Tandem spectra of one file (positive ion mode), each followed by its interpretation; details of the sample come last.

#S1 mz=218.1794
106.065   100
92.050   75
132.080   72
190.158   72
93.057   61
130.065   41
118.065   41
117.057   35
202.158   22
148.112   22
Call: No formula scored well. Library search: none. Retention 426 s.

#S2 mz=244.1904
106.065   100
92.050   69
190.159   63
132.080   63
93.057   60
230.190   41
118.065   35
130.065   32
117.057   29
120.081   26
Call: Ion C13H26NO3+, likely [M+H]+ of C13H25NO3; structure open. This scan alone may not settle the call. (p = 0.87). Retention 419 s.
Peaks:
  m/z 118.065 C8H8N+
  m/z 106.065 C7H8N+
  m/z 93.057 C6H7N+•
  m/z 92.050 C6H6N+

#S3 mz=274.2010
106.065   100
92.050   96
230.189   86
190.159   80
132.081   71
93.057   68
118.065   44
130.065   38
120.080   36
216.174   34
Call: No formula scored well. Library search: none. Retention 417 s.

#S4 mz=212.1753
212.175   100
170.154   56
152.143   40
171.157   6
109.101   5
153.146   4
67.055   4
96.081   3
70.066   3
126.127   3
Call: Ion C11H22N3O+, likely [M+H]+ of C11H21N3O; structure open. (p = 0.80). Retention 333 s.
Peaks:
  m/z 212.175 C11H22N3O+ precursor
  m/z 170.154 C10H20NO+
  m/z 152.143 C10H18N+
  m/z 126.127 C8H16N+
  m/z 109.101 C8H13+
  m/z 96.081 C6H10N+
  m/z 67.055 C5H7+

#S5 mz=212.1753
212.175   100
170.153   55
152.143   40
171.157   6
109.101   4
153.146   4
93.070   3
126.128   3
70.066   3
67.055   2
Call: Ion C11H22N3O+, likely [M+H]+ of C11H21N3O; structure open. (p = 0.76). Retention 336 s.
Ranked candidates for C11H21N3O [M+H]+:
  6-epi-monanchorin, CCCCCC1OC2CCC1NC(=N)N2 0.41
  5-pentyl-9-oxa-2,4-diazabicyclo[4.2.1]non-2-en-3-amine, CCCCCC1N=C(N)NC2CCC1O2 0.13
  something else 0.46
Peaks:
  m/z 212.175 C11H22N3O+ precursor
  m/z 170.153 C10H20NO+
  m/z 152.143 C10H18N+
  m/z 126.128 C8H16N+
  m/z 109.101 C8H13+
  m/z 93.070 C7H9+
  m/z 70.066 C4H8N+
  m/z 67.055 C5H7+

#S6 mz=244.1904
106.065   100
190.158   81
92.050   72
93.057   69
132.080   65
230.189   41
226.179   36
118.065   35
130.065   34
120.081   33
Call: Ion C13H26NO3+, likely [M+H]+ of C13H25NO3; structure open. This scan alone may not settle the call. (p = 0.85). Retention 417 s.
Peaks:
  m/z 226.179 C13H24NO2+
  m/z 118.065 C8H8N+
  m/z 106.065 C7H8N+
  m/z 93.057 C6H7N+•
  m/z 92.050 C6H6N+

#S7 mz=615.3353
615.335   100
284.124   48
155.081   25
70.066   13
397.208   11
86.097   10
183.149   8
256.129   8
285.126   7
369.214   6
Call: By mass alone: 155.081 C7H11N2O2+, 86.097 C5H12N+. Commonly read as 86.097 (leucine or isoleucine immonium), though other structures fit. No formula scored well. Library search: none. Retention 288 s.

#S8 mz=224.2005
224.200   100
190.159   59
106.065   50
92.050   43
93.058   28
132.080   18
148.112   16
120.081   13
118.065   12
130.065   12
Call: No formula scored well. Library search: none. Retention 407 s.

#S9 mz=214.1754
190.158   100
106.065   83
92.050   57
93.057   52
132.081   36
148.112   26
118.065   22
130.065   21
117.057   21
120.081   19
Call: No formula scored well. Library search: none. Retention 420 s.

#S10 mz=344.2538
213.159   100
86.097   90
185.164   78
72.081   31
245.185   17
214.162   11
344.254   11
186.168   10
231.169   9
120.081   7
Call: Tentatively Val-Leu-Ile, CCC(C)C(NC(=O)C(CC(C)C)NC(=O)C(N)C(C)C)C(=O)O or a related isomer (C17H33N3O4, [M+H]+). (p = 0.52). Retention 311 s.
Ranked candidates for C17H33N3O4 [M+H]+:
  Val-Ile-Ile, CCC(C)C(NC(=O)C(NC(=O)C(N)C(C)C)C(C)CC)C(=O)O 0.06
  Val-Ile-Leu, CCC(C)C(NC(=O)C(N)C(C)C)C(=O)NC(CC(C)C)C(=O)O 0.04
  Val-Leu-Ile, CCC(C)C(NC(=O)C(CC(C)C)NC(=O)C(N)C(C)C)C(=O)O 0.03
  something else 0.87
Peaks:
  m/z 344.254 C17H34N3O4+ precursor
  m/z 245.185 C12H25N2O3+
  m/z 231.169 C11H23N2O3+
  m/z 213.159 C11H21N2O2+
  m/z 185.164 C10H21N2O+
  m/z 86.097 C5H12N+
  m/z 72.081 C4H10N+

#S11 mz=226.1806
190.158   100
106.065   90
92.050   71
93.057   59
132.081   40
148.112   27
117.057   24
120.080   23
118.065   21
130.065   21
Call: Ranked ion formulas (unconfirmed): C13H24NO2+, score 0.47. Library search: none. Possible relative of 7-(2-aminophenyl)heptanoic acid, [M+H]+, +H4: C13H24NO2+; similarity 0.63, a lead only. Retention 417 s.

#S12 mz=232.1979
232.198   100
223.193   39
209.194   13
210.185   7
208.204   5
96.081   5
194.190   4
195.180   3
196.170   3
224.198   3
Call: No formula scored well. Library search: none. Retention 386 s.

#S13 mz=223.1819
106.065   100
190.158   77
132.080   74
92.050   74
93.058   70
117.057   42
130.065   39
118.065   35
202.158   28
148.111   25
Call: By mass alone: 106.065 C7H8N+, 92.050 C6H6N+. No formula scored well. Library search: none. Retention 424 s.

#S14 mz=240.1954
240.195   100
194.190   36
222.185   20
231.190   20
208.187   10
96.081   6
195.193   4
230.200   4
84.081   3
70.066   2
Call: Best ion formula, uncertain: C14H26NO2+. (p = 0.66). Retention 388 s.
Peaks:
  m/z 240.195 C14H26NO2+ precursor
  m/z 222.185 C14H24NO+
  m/z 194.190 C13H24N+
  m/z 96.081 C6H10N+
  m/z 84.081 C5H10N+
  m/z 70.066 C4H8N+

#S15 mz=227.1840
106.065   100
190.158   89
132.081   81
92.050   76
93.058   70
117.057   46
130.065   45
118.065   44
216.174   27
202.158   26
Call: No formula scored well. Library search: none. Retention 422 s.

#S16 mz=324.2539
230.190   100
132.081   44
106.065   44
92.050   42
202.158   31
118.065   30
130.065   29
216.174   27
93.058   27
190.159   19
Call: Ion C19H34NO3+, likely [M+H]+ of C19H33NO3; structure open. (p = 0.81). Retention 422 s.
Peaks:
  m/z 130.065 C9H8N+
  m/z 118.065 C8H8N+
  m/z 106.065 C7H8N+
  m/z 93.058 C6H7N+•
  m/z 92.050 C6H6N+

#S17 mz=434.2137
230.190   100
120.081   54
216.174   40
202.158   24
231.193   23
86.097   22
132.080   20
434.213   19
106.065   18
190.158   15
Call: By mass alone: 106.065 C7H8N+, 86.097 C5H12N+. Commonly read as 86.097 (leucine or isoleucine immonium), though other structures fit. No formula scored well. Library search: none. Retention 425 s.

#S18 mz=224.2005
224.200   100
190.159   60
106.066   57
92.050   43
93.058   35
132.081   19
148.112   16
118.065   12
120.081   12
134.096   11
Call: Ranked ion formulas (unconfirmed): C14H26NO+, score 0.84. The first would be C14H25NO as [M+H]+. Under C14H26NO+: assigned ions: 106.066 C7H8N+, 92.050 C6H6N+. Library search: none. Retention 408 s.

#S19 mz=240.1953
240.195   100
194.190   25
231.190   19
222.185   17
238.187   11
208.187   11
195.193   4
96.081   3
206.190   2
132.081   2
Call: Best ion formula, uncertain: C14H26NO2+. Retention 384 s.

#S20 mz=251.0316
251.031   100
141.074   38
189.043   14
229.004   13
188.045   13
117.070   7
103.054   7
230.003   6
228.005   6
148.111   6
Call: No formula scored well. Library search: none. Retention 350 s.

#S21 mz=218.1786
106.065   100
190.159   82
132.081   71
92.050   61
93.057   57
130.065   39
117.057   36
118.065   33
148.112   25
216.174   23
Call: No formula scored well. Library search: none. Retention 424 s.

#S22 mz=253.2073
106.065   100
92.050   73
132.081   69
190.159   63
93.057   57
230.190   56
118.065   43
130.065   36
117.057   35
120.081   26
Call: No formula scored well. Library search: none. Retention 419 s.

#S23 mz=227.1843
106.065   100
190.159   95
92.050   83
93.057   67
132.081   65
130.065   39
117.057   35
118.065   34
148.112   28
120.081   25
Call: No formula scored well. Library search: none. Retention 421 s.

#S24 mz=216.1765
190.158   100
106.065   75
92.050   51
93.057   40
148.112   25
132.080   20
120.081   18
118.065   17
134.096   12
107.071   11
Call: Ion C15H22N+, likely [M+H]+ of C15H21N; structure open. (p = 0.76). Retention 412 s.
Peaks:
  m/z 118.065 C8H8N+
  m/z 106.065 C7H8N+
  m/z 93.057 C6H7N+•
  m/z 92.050 C6H6N+

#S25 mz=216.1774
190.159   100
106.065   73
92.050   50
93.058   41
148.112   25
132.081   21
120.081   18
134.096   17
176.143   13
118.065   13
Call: Ion C15H22N+, likely [M+H]+ of C15H21N; structure open. (p = 0.76). Retention 410 s.
Peaks:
  m/z 118.065 C8H8N+
  m/z 106.065 C7H8N+
  m/z 93.058 C6H7N+•
  m/z 92.050 C6H6N+

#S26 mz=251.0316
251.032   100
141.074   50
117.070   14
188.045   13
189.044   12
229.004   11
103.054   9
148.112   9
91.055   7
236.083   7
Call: By mass alone: 91.055 C7H7+. No formula scored well. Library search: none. Retention 354 s.

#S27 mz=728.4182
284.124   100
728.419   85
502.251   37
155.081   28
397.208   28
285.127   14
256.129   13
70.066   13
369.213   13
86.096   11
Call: By mass alone: 155.081 C7H11N2O2+, 86.096 C5H12N+. No formula scored well. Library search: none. Retention 318 s.

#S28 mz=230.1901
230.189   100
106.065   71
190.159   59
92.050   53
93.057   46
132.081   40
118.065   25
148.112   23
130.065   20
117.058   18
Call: Ion C16H24N+, likely [M+H]+ of C16H23N; structure open. (p = 0.77). Retention 415 s.
Peaks:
  m/z 130.065 C9H8N+
  m/z 118.065 C8H8N+
  m/z 117.058 C8H7N+•
  m/z 106.065 C7H8N+
  m/z 93.057 C6H7N+•
  m/z 92.050 C6H6N+

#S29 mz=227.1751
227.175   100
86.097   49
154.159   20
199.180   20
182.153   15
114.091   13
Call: Tentatively Cyclo(L-leucyl-leucyl), CC(C)CC1NC(=O)C(CC(C)C)NC1=O or a related isomer (C12H22N2O2, [M+H]+). (p = 0.51). Retention 348 s.
Ranked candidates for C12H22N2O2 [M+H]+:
  Cyclo(L-leucyl-leucyl), CC(C)CC1NC(=O)C(CC(C)C)NC1=O 0.51
  Cyclo-(Leu-Ile), CCC(C)C1N=C(O)C(CC(C)C)N=C1O 0.04
  something else 0.45
Peaks:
  m/z 227.175 C12H23N2O2+ precursor
  m/z 199.180 C11H23N2O+
  m/z 182.153 C11H20NO+
  m/z 154.159 C10H20N+
  m/z 114.091 C6H12NO+
  m/z 86.097 C5H12N+

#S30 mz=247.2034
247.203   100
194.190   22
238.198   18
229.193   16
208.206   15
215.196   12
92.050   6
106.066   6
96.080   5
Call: Neutral losses: H2O to 229.193. No formula scored well. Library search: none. Retention 393 s.

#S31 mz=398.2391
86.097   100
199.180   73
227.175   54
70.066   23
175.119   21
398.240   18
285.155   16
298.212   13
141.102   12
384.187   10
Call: By mass alone: 141.102 C7H13N2O+, 86.097 C5H12N+. Commonly read as 86.097 (leucine or isoleucine immonium), though other structures fit. Ranked ion formulas (unconfirmed): C18H32N5O5+, score 0.15. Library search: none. Retention 268 s.

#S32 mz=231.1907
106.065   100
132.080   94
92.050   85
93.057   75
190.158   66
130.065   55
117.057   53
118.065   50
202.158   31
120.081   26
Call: No formula scored well. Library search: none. Retention 424 s.

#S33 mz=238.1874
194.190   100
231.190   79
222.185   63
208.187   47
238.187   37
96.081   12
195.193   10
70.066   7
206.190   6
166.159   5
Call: No formula scored well. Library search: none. Retention 385 s.

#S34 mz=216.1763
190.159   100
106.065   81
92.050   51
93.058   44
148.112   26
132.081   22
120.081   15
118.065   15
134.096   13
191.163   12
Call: Ion C15H22N+, likely [M+H]+ of C15H21N; structure open. (p = 0.76). Retention 413 s.
Peaks:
  m/z 118.065 C8H8N+
  m/z 106.065 C7H8N+
  m/z 93.058 C6H7N+•
  m/z 92.050 C6H6N+

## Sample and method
Organism or sample type: Lamellodysidea (sponge)
Study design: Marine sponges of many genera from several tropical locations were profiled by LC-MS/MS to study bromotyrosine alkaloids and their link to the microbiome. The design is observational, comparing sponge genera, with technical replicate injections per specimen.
Material: frozen sponge tissue
Setting: Solomon Islands
Method: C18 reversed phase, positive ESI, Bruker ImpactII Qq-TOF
Extract: dichloromethane-methanol (1:1)
Project: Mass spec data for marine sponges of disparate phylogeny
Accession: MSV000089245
